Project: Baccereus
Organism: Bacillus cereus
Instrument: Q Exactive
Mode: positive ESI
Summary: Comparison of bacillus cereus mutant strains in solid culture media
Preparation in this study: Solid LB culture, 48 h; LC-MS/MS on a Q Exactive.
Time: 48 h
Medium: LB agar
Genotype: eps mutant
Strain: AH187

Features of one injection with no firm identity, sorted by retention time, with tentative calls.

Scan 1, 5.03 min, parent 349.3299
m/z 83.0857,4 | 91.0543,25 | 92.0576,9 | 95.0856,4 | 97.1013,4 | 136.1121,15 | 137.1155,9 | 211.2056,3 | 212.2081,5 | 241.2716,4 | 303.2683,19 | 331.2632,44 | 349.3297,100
Best ion formula, uncertain: C23H42NO+. What was isolated is the M+1 isotope of that ion.

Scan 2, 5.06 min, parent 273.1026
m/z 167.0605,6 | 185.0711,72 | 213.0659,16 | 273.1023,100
[M+H]+ of C18H12N2O, probably phenyl(9H-pyrido[3,4-b]indol-1-yl)methanone, O=C(c1ccccc1)c1nccc2c1[nH]c1ccccc12. Confidence 0.70.
Annotated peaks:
- m/z 273.1023 C18H13N2O+ (precursor)
- m/z 185.0711 C11H9N2O+
- m/z 167.0605 C11H7N2+
Structure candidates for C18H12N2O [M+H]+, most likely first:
- phenyl(9H-pyrido[3,4-b]indol-1-yl)methanone, O=C(c1ccccc1)c1nccc2c1[nH]c1ccccc12 (0.70)
- none of these (0.30)

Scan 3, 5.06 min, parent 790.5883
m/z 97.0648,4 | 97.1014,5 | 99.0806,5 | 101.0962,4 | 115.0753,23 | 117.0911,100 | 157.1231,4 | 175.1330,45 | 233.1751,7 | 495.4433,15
[M+NH4]+ of C39H80O14, probably CC(O)COC(C)COC(C)COC(C)COC(C)COC(C)COC(C)COC(C)COC(C)COC(C)COC(C)COC(C)COC(C)CO. Likely class: Organooxygen compounds. Confidence 0.75.
Annotated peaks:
- m/z 233.1751 C12H25O4+
- m/z 175.1330 C9H19O3+
- m/z 157.1231 C9H17O2+
- m/z 117.0911 C6H13O2+
- m/z 115.0753 C6H11O2+
- m/z 101.0962 C6H13O+
- m/z 99.0806 C6H11O+
- m/z 97.1014 C7H13+
- m/z 97.0648 C6H9O+
Structure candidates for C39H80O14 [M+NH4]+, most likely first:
- CC(O)COC(C)COC(C)COC(C)COC(C)COC(C)COC(C)COC(C)COC(C)COC(C)COC(C)COC(C)COC(C)CO (0.75)
- none of these (0.25)

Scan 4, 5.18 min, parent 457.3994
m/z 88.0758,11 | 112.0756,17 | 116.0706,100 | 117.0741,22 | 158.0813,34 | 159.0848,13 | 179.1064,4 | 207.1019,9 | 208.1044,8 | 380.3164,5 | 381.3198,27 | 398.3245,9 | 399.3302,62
Composition C26H53N2O4+; not identified further. A better scan would help confirm this. Confidence 0.93.
Annotated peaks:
- m/z 380.3164 C23H42NO3+
- m/z 207.1019 C12H15O3+
- m/z 179.1064 C11H15O2+
- m/z 158.0813 C7H12NO3+
- m/z 116.0706 C5H10NO2+
- m/z 112.0756 C6H10NO+
- m/z 88.0758 C4H10NO+

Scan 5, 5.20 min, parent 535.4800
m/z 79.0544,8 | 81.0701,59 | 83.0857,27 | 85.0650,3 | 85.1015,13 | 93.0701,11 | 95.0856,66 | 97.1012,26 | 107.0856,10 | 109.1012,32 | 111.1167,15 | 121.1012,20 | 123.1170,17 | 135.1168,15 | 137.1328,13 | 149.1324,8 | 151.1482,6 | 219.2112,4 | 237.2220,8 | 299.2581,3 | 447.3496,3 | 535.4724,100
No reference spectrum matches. Formula: undetermined. Low-mass fragments fit 151.1482 C11H19+, 149.1324 C11H17+, 137.1328 C10H17+, 135.1168 C10H15+, 123.1170 C9H15+, 121.1012 C9H13+, 111.1167 C8H15+, 109.1012 C8H13+, 107.0856 C8H11+, 97.1012 C7H13+, 95.0856 C7H11+, 93.0701 C7H9+, 85.1015 C6H13+, 85.0650 C5H9O+, 83.0857 C6H11+, 81.0701 C6H9+, 79.0544 C6H7+.

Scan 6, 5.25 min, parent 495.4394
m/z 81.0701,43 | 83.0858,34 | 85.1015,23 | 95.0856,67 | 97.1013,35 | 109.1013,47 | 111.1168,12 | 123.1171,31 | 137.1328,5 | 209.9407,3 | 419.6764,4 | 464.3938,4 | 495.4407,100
Best ion formula, uncertain: C31H59O4+. Confidence 0.80.
Annotated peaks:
- m/z 495.4407 C31H59O4+ (precursor)
- m/z 137.1328 C10H17+
- m/z 123.1171 C9H15+
- m/z 111.1168 C8H15+
- m/z 109.1013 C8H13+
- m/z 97.1013 C7H13+
- m/z 95.0856 C7H11+
- m/z 85.1015 C6H13+
- m/z 83.0858 C6H11+
- m/z 81.0701 C6H9+

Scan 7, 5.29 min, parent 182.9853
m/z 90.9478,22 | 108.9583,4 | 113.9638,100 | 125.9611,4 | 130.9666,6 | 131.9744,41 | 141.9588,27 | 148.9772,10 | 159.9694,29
Reads as inorganic or metal-containing ion. Confidence 0.80.

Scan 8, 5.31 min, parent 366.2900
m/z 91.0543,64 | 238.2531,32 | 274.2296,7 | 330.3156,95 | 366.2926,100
Best ion formula, uncertain: C23H41ClN+. Confidence 0.79.
Annotated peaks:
- m/z 366.2926 C23H41ClN+ (precursor)
- m/z 330.3156 C23H40N+
- m/z 274.2296 C16H33ClN+
- m/z 238.2531 C16H32N+
- m/z 91.0543 C7H7+

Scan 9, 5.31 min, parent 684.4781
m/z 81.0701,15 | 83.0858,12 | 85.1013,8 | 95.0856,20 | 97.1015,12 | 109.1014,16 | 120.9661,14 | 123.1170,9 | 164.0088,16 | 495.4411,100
Ion C34H71NO10P+, likely [M+NH4]+ of C34H67O10P; structure open. Confidence 0.73.
Annotated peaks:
- m/z 495.4411 C31H59O4+
- m/z 123.1170 C9H15+
- m/z 109.1014 C8H13+
- m/z 97.1015 C7H13+
- m/z 95.0856 C7H11+
- m/z 85.1013 C6H13+
- m/z 83.0858 C6H11+
- m/z 81.0701 C6H9+

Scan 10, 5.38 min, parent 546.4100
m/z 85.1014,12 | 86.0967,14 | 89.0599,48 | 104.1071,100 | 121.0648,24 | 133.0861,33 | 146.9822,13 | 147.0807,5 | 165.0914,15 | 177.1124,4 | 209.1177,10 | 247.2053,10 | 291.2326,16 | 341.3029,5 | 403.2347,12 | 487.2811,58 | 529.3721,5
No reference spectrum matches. Formula: undetermined. Low-mass fragments fit 133.0861 C6H13O3+, 121.0648 C8H9O+, 104.1071 C5H14NO+, 89.0599 C4H9O2+, 86.0967 C5H12N+, 85.1014 C6H13+.

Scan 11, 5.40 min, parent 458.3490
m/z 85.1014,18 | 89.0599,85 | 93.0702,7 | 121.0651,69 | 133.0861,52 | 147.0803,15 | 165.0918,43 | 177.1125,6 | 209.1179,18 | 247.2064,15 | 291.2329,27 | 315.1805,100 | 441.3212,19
Tentatively CCCCCCCCCc1ccc(OCCOCCOCCOCCOCCO)cc1 or a related isomer (C25H44O6, [M+NH4]+). Confidence 0.51.
Annotated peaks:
- m/z 441.3212 C25H45O6+
- m/z 315.1805 C16H27O6+
- m/z 247.2064 C17H27O+
- m/z 209.1179 C12H17O3+
- m/z 165.0918 C10H13O2+
- m/z 147.0803 C10H11O+
- m/z 121.0651 C8H9O+
- m/z 93.0702 C7H9+
- m/z 85.1014 C6H13+
Structure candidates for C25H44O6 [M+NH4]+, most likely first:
- CCCCCCC(C)(C)c1ccc(OCCOCCOCCOCCOCCO)cc1 (0.28)
- CCCCCCCCCc1ccc(OCCOCCOCCOCCOCCO)cc1 (0.14)
- none of these (0.58)

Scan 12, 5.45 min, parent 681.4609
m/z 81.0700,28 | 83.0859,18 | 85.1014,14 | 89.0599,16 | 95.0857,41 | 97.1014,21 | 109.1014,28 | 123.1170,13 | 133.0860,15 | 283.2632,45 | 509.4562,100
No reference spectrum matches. Ranked ion formulas (unconfirmed): C38H65O10+ 0.11. Low-mass fragments fit 133.0860 C6H13O3+, 123.1170 C9H15+, 109.1014 C8H13+, 97.1014 C7H13+, 95.0857 C7H11+, 89.0599 C4H9O2+, 85.1014 C6H13+, 83.0859 C6H11+, 81.0700 C6H9+.

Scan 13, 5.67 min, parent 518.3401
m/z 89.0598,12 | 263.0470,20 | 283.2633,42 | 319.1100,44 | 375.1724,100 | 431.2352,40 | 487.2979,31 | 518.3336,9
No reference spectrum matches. Ranked ion formulas (unconfirmed): C30H49NO4P+ 0.42. Neutral losses: CH5N to 487.2979. Low-mass fragments fit 89.0598 C4H9O2+.

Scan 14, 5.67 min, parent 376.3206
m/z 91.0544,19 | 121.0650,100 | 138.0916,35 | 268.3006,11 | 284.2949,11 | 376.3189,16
Likely N-[2-(4-hydroxyphenyl)ethyl]hexadecanamide, CCCCCCCCCCCCCCCC(=O)NCCc1ccc(O)cc1 or a close isomer (C24H41NO2, [M+H]+). Confidence 0.82.
Annotated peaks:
- m/z 376.3189 C24H42NO2+ (precursor)
- m/z 284.2949 C18H38NO+
- m/z 268.3006 C18H38N+
- m/z 138.0916 C8H12NO+
- m/z 121.0650 C8H9O+
- m/z 91.0544 C7H7+
Structure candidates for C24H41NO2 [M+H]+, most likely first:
- N-[2-(4-hydroxyphenyl)ethyl]hexadecanamide, CCCCCCCCCCCCCCCC(=O)NCCc1ccc(O)cc1 (0.47)
- none of these (0.53)

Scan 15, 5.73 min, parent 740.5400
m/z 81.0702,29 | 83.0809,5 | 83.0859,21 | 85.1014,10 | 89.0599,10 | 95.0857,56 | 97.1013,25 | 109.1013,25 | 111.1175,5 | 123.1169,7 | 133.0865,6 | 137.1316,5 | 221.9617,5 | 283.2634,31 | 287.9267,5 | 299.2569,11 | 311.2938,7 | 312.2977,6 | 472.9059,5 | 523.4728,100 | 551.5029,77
Best ion formula, uncertain: C38H79NO10P+.
Annotated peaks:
- m/z 551.5029 C35H67O4+
- m/z 523.4728 C33H63O4+
- m/z 311.2938 C20H39O2+
- m/z 283.2634 C18H35O2+
- m/z 137.1316 C10H17+
- m/z 123.1169 C9H15+
- m/z 111.1175 C8H15+
- m/z 109.1013 C8H13+
- m/z 97.1013 C7H13+
- m/z 95.0857 C7H11+
- m/z 85.1014 C6H13+
- m/z 83.0859 C6H11+
- m/z 81.0702 C6H9+

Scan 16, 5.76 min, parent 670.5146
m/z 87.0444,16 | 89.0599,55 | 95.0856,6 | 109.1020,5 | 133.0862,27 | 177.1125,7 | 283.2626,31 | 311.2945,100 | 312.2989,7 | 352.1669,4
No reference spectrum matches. Formula: undetermined. Low-mass fragments fit 133.0862 C6H13O3+, 95.0856 C7H11+, 89.0599 C4H9O2+, 87.0444 C4H7O2+.

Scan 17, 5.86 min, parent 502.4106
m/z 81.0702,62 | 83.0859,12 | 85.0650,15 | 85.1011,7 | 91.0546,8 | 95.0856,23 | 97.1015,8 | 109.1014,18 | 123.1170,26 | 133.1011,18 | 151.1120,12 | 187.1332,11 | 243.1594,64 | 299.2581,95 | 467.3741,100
Best ion formula, uncertain: C28H56NO6+.
Annotated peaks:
- m/z 467.3741 C28H51O5+
- m/z 299.2581 C18H35O3+
- m/z 243.1594 C13H23O4+
- m/z 187.1332 C10H19O3+
- m/z 151.1120 C10H15O+
- m/z 133.1011 C10H13+
- m/z 123.1170 C9H15+
- m/z 109.1014 C8H13+
- m/z 97.1015 C7H13+
- m/z 95.0856 C7H11+
- m/z 91.0546 C7H7+
- m/z 85.1011 C6H13+
- m/z 85.0650 C5H9O+
- m/z 83.0859 C6H11+
- m/z 81.0702 C6H9+

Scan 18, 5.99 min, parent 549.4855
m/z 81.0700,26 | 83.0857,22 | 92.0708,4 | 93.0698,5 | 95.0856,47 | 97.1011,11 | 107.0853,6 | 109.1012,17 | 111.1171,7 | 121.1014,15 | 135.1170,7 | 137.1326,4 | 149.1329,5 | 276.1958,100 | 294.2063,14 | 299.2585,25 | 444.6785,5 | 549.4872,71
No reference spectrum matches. Ranked ion formulas (unconfirmed): C30H65N2O6+ 0.11. Low-mass fragments fit 135.1170 C10H15+, 121.1014 C9H13+, 111.1171 C8H15+, 109.1012 C8H13+, 107.0853 C8H11+, 97.1011 C7H13+, 95.0856 C7H11+, 83.0857 C6H11+, 81.0700 C6H9+.

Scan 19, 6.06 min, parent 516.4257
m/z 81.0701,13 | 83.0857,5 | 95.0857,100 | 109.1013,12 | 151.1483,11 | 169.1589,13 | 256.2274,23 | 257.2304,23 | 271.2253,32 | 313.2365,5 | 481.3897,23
Best ion formula, uncertain: C29H58NO6+. Confidence 0.51.
Annotated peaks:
- m/z 481.3897 C29H53O5+
- m/z 313.2365 C18H33O4+
- m/z 256.2274 C15H30NO2+
- m/z 169.1589 C11H21O+
- m/z 151.1483 C11H19+
- m/z 109.1013 C8H13+
- m/z 95.0857 C7H11+
- m/z 83.0857 C6H11+
- m/z 81.0701 C6H9+

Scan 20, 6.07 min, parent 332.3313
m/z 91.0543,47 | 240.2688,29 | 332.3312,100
Benzyl-dimethyl-tetradecylammonium, CCCCCCCCCCCCCC[N+](C)(C)Cc1ccccc1 or a close isomer (C23H42N, [M]+). Confidence 0.97.
Annotated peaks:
- m/z 332.3312 C23H42N+ (precursor)
- m/z 240.2688 C16H34N+
- m/z 91.0543 C7H7+
Structure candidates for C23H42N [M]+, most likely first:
- Benzyl-dimethyl-tetradecylammonium, CCCCCCCCCCCCCC[N+](C)(C)Cc1ccccc1 (0.97)
- none of these (0.03)

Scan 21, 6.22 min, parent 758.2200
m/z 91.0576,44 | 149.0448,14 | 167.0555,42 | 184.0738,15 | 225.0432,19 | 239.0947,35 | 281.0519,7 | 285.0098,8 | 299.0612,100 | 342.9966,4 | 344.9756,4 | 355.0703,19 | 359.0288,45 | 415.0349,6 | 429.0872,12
Reads as siloxane background ion. Confidence 0.95.

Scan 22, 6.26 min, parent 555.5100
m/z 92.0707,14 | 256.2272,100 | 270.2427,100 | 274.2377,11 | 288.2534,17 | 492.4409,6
Best ion formula, uncertain: C33H67N2O4+. A better scan would help confirm this. Confidence 0.75.
Annotated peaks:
- m/z 492.4409 C31H58NO3+
- m/z 288.2534 C16H34NO3+
- m/z 274.2377 C15H32NO3+
- m/z 270.2427 C16H32NO2+
- m/z 256.2272 C15H30NO2+
- m/z 92.0707 C3H10NO2+
